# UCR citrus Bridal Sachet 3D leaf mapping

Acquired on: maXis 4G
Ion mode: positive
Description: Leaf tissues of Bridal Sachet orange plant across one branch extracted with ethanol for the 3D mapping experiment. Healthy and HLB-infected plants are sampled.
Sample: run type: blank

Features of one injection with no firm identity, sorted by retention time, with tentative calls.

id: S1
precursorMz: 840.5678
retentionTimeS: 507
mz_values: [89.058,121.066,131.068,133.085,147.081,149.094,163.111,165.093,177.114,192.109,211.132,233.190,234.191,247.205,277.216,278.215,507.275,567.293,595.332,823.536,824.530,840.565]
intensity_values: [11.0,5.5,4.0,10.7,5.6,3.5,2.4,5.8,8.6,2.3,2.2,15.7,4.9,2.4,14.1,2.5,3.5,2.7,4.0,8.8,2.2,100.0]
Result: Tentative composition C42H82NO15+. This scan alone may not settle the call. (p = 0.72).
Peak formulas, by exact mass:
- 840.565: precursor
- 824.530: C41H78NO15+ loss of CH4
- 823.536: C42H79O15+ loss of NH3
- 595.332: C28H51O13+
- 507.275: C24H43O11+
- 277.216: C18H29O2+
- 247.205: C17H27O+
- 211.132: C12H19O3+
- 163.111: C11H15O+
- 149.094: C10H13O+
- 147.081: C10H11O+
- 133.085: C6H13O3+

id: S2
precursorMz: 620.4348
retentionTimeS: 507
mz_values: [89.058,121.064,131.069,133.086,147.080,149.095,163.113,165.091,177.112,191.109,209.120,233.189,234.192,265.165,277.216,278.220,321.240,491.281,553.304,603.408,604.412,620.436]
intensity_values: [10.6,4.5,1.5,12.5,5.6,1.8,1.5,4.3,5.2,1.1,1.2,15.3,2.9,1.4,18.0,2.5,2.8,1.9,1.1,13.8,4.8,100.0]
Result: Tentatively Igepal CA, CC(C)(C)CC(C)(C)c1ccc(OCCOCCOCCOCCOCCOCCOCCOCCOCCO)cc1 (C32H58O10, [M+NH4]+). Likely class: Benzene and substituted derivatives. (p = 0.58).
Peak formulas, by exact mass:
- 620.436: precursor
- 603.408: C32H59O10+ loss of NH3
- 491.281: C24H43O10+ loss of C8H19N
- 321.240: C20H33O3+
- 277.216: C18H29O2+
- 265.165: C12H25O6+
- 149.095: C10H13O+
- 147.080: C10H11O+
- 133.086: C6H13O3+
- 131.069: C6H11O3+
- 89.058: C4H9O2+
Structure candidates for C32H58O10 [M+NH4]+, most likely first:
- 58% Igepal CA, CC(C)(C)CC(C)(C)c1ccc(OCCOCCOCCOCCOCCOCCOCCOCCOCCO)cc1
- 13% CCCCCCCCc1ccc(OCCOCCOCCOCCOCCOCCOCCOCCOCCO)cc1
- 29% something else

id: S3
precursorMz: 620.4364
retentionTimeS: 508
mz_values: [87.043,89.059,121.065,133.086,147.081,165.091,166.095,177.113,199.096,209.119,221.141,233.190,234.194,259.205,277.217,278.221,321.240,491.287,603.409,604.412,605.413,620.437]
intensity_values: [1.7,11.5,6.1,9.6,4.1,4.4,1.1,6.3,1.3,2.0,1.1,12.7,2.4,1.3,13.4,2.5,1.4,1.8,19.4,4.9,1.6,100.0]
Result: Tentatively Igepal CA, CC(C)(C)CC(C)(C)c1ccc(OCCOCCOCCOCCOCCOCCOCCOCCOCCO)cc1 (C32H58O10, [M+NH4]+). Likely class: Benzene and substituted derivatives. (p = 0.59).
Peak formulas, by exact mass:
- 620.437: precursor
- 603.409: C32H59O10+ loss of NH3
- 491.287: C24H43O10+ loss of C8H19N
- 321.240: C20H33O3+
- 277.217: C18H29O2+
- 259.205: C18H27O+
- 199.096: C10H15O4+
- 147.081: C10H11O+
- 133.086: C6H13O3+
- 89.059: C4H9O2+
- 87.043: C4H7O2+
Structure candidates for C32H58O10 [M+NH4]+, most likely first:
- 59% Igepal CA, CC(C)(C)CC(C)(C)c1ccc(OCCOCCOCCOCCOCCOCCOCCOCCOCCO)cc1
- 13% CCCCCCCCc1ccc(OCCOCCOCCOCCOCCOCCOCCOCCOCCO)cc1
- 28% something else

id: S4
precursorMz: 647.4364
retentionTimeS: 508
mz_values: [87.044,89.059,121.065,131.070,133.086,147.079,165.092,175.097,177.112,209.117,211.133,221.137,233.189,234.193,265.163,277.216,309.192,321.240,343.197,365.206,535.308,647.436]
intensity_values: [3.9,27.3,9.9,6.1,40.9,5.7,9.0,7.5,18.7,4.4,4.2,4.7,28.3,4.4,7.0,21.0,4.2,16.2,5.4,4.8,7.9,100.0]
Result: Ion C34H63O11+, likely [M+H]+ of C34H62O11; structure open. (p = 0.89).
Peak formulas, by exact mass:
- 647.436: precursor
- 535.308: C26H47O11+ loss of C8H16
- 343.197: C14H31O9+
- 321.240: C20H33O3+
- 309.192: C14H29O7+
- 277.216: C18H29O2+
- 265.163: C12H25O6+
- 221.137: C10H21O5+
- 211.133: C12H19O3+
- 209.117: C12H17O3+
- 175.097: C8H15O4+
- 147.079: C10H11O+
- 133.086: C6H13O3+
- 131.070: C6H11O3+
- 89.059: C4H9O2+
- 87.044: C4H7O2+
Structure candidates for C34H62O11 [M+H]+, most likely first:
- 14% Oxtoxynol-10, CC(C)(C)CC(C)(C)c1ccc(OCCOCCOCCOCCOCCOCCOCCOCCOCCOCCO)cc1
- 9% CCCCCCCCc1ccc(OCCOCCOCCOCCOCCOCCOCCOCCOCCOCCO)cc1
- 77% something else

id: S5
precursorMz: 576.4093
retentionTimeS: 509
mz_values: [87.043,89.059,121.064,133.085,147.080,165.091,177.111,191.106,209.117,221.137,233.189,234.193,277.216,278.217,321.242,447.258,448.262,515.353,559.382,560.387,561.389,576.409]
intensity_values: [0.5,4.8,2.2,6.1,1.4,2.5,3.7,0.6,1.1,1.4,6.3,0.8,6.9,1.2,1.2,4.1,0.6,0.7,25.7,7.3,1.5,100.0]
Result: [M+NH4]+ of C30H54O9, probably Anapoe-X-114, CC(C)(C)CC(C)(C)c1ccc(OCCOCCOCCOCCOCCOCCOCCOCCO)cc1. Likely class: Benzene and substituted derivatives. (p = 0.75).
Peak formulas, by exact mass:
- 576.409: precursor
- 559.382: C30H55O9+ loss of NH3
- 447.258: C22H39O9+ loss of C8H19N
- 277.216: C18H29O2+
- 221.137: C10H21O5+
- 209.117: C12H17O3+
- 147.080: C10H11O+
- 133.085: C6H13O3+
- 89.059: C4H9O2+
Structure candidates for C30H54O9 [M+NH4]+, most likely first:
- 75% Anapoe-X-114, CC(C)(C)CC(C)(C)c1ccc(OCCOCCOCCOCCOCCOCCOCCOCCO)cc1
- 4% CCCCCCCCc1ccc(OCCOCCOCCOCCOCCOCCOCCOCCO)cc1
- 21% something else

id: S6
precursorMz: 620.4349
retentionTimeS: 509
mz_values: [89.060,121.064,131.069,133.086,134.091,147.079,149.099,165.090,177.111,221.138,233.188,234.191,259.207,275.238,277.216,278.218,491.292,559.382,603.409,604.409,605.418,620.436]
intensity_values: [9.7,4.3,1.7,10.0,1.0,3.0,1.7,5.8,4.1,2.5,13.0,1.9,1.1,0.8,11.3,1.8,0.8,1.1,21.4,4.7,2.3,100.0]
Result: Tentatively Igepal CA, CC(C)(C)CC(C)(C)c1ccc(OCCOCCOCCOCCOCCOCCOCCOCCOCCO)cc1 (C32H58O10, [M+NH4]+). Likely class: Benzene and substituted derivatives. (p = 0.59).
Peak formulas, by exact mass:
- 620.436: precursor
- 603.409: C32H59O10+ loss of NH3
- 559.382: C30H55O9+ loss of C2H7NO
- 277.216: C18H29O2+
- 259.207: C18H27O+
- 221.138: C10H21O5+
- 147.079: C10H11O+
- 133.086: C6H13O3+
- 131.069: C6H11O3+
- 89.060: C4H9O2+
Structure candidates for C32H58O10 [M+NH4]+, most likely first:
- 59% Igepal CA, CC(C)(C)CC(C)(C)c1ccc(OCCOCCOCCOCCOCCOCCOCCOCCOCCO)cc1
- 13% CCCCCCCCc1ccc(OCCOCCOCCOCCOCCOCCOCCOCCOCCO)cc1
- 28% something else

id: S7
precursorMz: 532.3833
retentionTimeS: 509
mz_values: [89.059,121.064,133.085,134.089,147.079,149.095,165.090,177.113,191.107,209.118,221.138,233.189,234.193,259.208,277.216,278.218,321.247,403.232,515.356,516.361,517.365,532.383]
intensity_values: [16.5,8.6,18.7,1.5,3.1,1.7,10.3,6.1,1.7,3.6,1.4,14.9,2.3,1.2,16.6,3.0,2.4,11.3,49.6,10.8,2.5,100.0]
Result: [M+NH4]+ of C28H50O8, probably CC(C)(C)CC(C)(C)c1ccc(OCCOCCOCCOCCOCCOCCOCCO)cc1. Likely class: Benzene and substituted derivatives. (p = 0.76).
Peak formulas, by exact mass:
- 532.383: precursor
- 515.356: C28H51O8+ loss of NH3
- 403.232: C20H35O8+ loss of C8H19N
- 277.216: C18H29O2+
- 209.118: C12H17O3+
- 147.079: C10H11O+
Structure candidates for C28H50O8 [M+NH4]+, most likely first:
- 76% CC(C)(C)CC(C)(C)c1ccc(OCCOCCOCCOCCOCCOCCOCCO)cc1
- 24% something else

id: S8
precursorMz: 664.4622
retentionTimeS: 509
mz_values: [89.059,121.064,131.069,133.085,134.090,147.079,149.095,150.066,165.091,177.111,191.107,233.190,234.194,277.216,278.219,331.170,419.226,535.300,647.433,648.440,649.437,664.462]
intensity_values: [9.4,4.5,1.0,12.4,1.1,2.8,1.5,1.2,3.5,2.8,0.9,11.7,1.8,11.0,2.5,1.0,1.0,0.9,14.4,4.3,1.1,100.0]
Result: Tentatively Oxtoxynol-10, CC(C)(C)CC(C)(C)c1ccc(OCCOCCOCCOCCOCCOCCOCCOCCOCCOCCO)cc1 (C34H62O11, [M+NH4]+). Likely class: Benzene and substituted derivatives. (p = 0.58).
Peak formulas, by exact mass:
- 664.462: precursor
- 647.433: C34H63O11+ loss of NH3
- 419.226: C20H35O9+
- 331.170: C23H23O2+
- 277.216: C18H29O2+
- 191.107: C12H15O2+
- 149.095: C10H13O+
- 147.079: C10H11O+
- 133.085: C6H13O3+
- 131.069: C6H11O3+
- 89.059: C4H9O2+
Structure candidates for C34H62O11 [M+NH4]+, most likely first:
- 58% Oxtoxynol-10, CC(C)(C)CC(C)(C)c1ccc(OCCOCCOCCOCCOCCOCCOCCOCCOCCOCCO)cc1
- 10% CCCCCCCCc1ccc(OCCOCCOCCOCCOCCOCCOCCOCCOCCOCCO)cc1
- 4% CCCCCC(C)(C)c1ccc(OCCOCCOCCOCCOCCOCCOCCOCCOCCOCCO)cc1
- 28% something else

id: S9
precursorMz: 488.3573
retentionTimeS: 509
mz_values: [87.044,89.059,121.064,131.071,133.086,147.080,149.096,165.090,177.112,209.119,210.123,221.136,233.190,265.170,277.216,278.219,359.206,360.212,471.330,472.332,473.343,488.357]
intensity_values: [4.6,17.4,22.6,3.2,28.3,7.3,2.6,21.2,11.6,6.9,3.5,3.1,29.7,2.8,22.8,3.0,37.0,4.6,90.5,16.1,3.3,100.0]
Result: [M+NH4]+ of C26H46O7, probably CC(C)(C)CC(C)(C)c1ccc(OCCOCCOCCOCCOCCOCCO)cc1. Likely class: Benzene and substituted derivatives. (p = 0.76).
Peak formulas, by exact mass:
- 488.357: precursor
- 471.330: C26H47O7+ loss of NH3
- 359.206: C18H31O7+ loss of C8H19N
- 147.080: C10H11O+
- 87.044: C4H7O2+
Structure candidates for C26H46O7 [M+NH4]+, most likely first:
- 76% CC(C)(C)CC(C)(C)c1ccc(OCCOCCOCCOCCOCCOCCO)cc1
- 24% something else

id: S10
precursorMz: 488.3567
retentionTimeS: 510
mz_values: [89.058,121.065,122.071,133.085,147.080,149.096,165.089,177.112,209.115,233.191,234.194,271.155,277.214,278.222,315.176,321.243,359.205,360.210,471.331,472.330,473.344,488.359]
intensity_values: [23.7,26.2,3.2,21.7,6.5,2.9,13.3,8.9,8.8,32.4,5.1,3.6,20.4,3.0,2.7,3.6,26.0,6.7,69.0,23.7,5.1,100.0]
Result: [M+NH4]+ of C26H46O7, probably CC(C)(C)CC(C)(C)c1ccc(OCCOCCOCCOCCOCCOCCO)cc1. Likely class: Benzene and substituted derivatives. (p = 0.75).
Peak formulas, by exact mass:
- 488.359: precursor
- 471.331: C26H47O7+ loss of NH3
- 359.205: C18H31O7+ loss of C8H19N
- 271.155: C14H23O5+
- 209.115: C12H17O3+
- 149.096: C10H13O+
- 147.080: C10H11O+
Structure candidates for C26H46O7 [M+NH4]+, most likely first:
- 75% CC(C)(C)CC(C)(C)c1ccc(OCCOCCOCCOCCOCCOCCO)cc1
- 25% something else

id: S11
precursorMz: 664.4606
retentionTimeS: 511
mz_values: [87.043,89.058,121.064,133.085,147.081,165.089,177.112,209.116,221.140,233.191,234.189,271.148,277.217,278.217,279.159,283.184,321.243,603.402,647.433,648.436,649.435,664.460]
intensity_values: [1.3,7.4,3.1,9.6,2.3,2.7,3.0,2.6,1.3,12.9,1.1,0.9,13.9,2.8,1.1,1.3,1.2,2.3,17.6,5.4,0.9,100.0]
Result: Tentatively Oxtoxynol-10, CC(C)(C)CC(C)(C)c1ccc(OCCOCCOCCOCCOCCOCCOCCOCCOCCOCCO)cc1 (C34H62O11, [M+NH4]+). Likely class: Benzene and substituted derivatives. (p = 0.59).
Peak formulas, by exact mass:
- 664.460: precursor
- 647.433: C34H63O11+ loss of NH3
- 321.243: C20H33O3+
- 279.159: C16H23O4+
- 277.217: C18H29O2+
- 271.148: C21H19+
- 209.116: C12H17O3+
- 147.081: C10H11O+
- 133.085: C6H13O3+
- 89.058: C4H9O2+
- 87.043: C4H7O2+
Structure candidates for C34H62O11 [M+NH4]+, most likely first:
- 59% Oxtoxynol-10, CC(C)(C)CC(C)(C)c1ccc(OCCOCCOCCOCCOCCOCCOCCOCCOCCOCCO)cc1
- 10% CCCCCCCCc1ccc(OCCOCCOCCOCCOCCOCCOCCOCCOCCOCCO)cc1
- 4% CCCCCC(C)(C)c1ccc(OCCOCCOCCOCCOCCOCCOCCOCCOCCOCCO)cc1
- 27% something else

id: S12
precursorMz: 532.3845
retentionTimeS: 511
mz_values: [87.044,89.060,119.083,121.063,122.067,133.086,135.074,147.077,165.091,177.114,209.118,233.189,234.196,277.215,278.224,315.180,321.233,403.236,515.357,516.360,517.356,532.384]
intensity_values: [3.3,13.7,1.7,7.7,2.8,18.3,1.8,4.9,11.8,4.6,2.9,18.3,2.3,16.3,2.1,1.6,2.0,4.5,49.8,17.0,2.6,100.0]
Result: [M+NH4]+ of C28H50O8, probably CC(C)(C)CC(C)(C)c1ccc(OCCOCCOCCOCCOCCOCCOCCO)cc1. Likely class: Benzene and substituted derivatives. (p = 0.75).
Peak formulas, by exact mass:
- 532.384: precursor
- 515.357: C28H51O8+ loss of NH3
- 277.215: C18H29O2+
- 209.118: C12H17O3+
- 87.044: C4H7O2+
Structure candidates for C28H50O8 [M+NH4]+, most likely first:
- 75% CC(C)(C)CC(C)(C)c1ccc(OCCOCCOCCOCCOCCOCCOCCO)cc1
- 4% CCCCCC(C)(C)c1ccc(OCCOCCOCCOCCOCCOCCOCCO)cc1
- 21% something else

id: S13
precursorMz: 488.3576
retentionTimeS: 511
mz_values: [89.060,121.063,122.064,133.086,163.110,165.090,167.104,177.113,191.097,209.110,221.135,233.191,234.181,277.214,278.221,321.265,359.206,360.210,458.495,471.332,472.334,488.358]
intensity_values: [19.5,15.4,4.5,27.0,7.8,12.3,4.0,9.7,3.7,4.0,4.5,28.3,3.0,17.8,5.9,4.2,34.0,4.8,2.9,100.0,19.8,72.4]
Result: [M+NH4]+ of C26H46O7, probably CC(C)(C)CC(C)(C)c1ccc(OCCOCCOCCOCCOCCOCCO)cc1. Likely class: Benzene and substituted derivatives. (p = 0.75).
Peak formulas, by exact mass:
- 488.358: precursor
- 471.332: C26H47O7+ loss of NH3
- 359.206: C18H31O7+ loss of C8H19N
- 163.110: C11H15O+
Structure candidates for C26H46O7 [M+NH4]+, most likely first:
- 75% CC(C)(C)CC(C)(C)c1ccc(OCCOCCOCCOCCOCCOCCO)cc1
- 25% something else

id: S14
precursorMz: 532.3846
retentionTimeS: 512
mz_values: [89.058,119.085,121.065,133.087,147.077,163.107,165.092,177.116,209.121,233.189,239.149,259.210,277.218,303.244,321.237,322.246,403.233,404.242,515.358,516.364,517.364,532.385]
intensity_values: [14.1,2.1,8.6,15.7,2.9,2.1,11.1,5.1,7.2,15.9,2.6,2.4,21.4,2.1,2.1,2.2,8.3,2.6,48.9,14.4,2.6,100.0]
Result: [M+NH4]+ of C28H50O8, probably CC(C)(C)CC(C)(C)c1ccc(OCCOCCOCCOCCOCCOCCOCCO)cc1. Likely class: Benzene and substituted derivatives. (p = 0.74).
Peak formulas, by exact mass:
- 532.385: precursor
- 515.358: C28H51O8+ loss of NH3
- 403.233: C20H35O8+ loss of C8H19N
- 239.149: C10H23O6+
- 119.085: C9H11+
Structure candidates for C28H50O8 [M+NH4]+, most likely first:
- 74% CC(C)(C)CC(C)(C)c1ccc(OCCOCCOCCOCCOCCOCCOCCO)cc1
- 4% CCCCCC(C)(C)c1ccc(OCCOCCOCCOCCOCCOCCOCCO)cc1
- 22% something else

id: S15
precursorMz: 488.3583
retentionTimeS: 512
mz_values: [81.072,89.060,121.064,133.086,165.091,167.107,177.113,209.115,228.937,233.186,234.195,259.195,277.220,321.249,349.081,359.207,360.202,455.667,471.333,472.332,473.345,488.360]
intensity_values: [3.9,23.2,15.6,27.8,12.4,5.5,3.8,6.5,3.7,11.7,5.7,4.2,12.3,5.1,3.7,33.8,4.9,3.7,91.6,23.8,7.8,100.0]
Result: [M+NH4]+ of C26H46O7, probably CC(C)(C)CC(C)(C)c1ccc(OCCOCCOCCOCCOCCOCCO)cc1. Likely class: Benzene and substituted derivatives. (p = 0.76).
Peak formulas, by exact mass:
- 488.360: precursor
- 471.333: C26H47O7+ loss of NH3
- 360.202: C17H30NO7+ loss of C9H20
- 359.207: C18H31O7+ loss of C8H19N
- 209.115: C12H17O3+
- 167.107: C10H15O2+
Structure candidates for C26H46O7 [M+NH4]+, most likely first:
- 76% CC(C)(C)CC(C)(C)c1ccc(OCCOCCOCCOCCOCCOCCO)cc1
- 24% something else
